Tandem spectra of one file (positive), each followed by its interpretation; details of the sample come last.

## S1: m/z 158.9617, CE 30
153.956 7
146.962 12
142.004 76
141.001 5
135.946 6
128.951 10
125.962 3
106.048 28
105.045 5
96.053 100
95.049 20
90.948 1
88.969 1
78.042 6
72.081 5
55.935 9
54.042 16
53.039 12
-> No annotation. The spectrum may be mixed. Eluted at 672 s.

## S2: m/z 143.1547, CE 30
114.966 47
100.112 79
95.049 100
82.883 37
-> The ion is C8H19N2+. This scan alone may not settle the call. Some main peaks are unassigned, so the spectrum may be mixed. Eluted at 672 s.

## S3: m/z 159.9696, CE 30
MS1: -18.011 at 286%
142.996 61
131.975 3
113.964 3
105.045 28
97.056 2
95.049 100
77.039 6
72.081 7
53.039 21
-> Unknown. Eluted at 673 s.

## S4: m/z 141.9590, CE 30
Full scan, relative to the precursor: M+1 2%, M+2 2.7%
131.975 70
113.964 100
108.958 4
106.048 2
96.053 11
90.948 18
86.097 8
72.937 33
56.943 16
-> Reads as inorganic or metal-containing ion. Eluted at 674 s.

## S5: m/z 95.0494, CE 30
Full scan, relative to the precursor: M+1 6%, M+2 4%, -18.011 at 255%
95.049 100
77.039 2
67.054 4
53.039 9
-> Ion C6H7O+, likely [M+H]+ of C6H6O; structure open. Eluted at 674 s.
Annotated peaks: 53.039 C4H5+ (loss of C2H2O) | 67.054 C5H7+ (loss of CO) | 77.039 C6H5+ (loss of H2O) | 95.049 C6H7O+ (precursor)
Chance of each structure for C6H6O [M+H]+: Phenol, Oc1ccccc1 43% | none of these 57%

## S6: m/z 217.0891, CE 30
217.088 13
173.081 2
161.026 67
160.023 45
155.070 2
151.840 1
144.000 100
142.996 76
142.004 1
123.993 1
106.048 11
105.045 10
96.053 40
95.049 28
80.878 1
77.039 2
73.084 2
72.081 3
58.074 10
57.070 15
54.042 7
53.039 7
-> Reads as magnesium adduct ion (MgC4H16N3O4Na+). Eluted at 674 s.

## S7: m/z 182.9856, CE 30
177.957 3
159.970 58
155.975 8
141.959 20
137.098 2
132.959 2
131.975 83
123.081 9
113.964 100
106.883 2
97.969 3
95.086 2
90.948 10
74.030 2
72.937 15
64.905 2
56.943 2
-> Reads as inorganic or metal-containing ion. Eluted at 674 s.

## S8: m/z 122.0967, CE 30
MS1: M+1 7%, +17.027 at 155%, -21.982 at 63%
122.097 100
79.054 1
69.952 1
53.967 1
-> The ion is C8H12N+. Eluted at 674 s.

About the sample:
Mass spectrometer: Thermo Q Exactive Plus Orbitrap
Sample: run type: pooled QC; method: HILIC, positive mode; material: Jejunum
Data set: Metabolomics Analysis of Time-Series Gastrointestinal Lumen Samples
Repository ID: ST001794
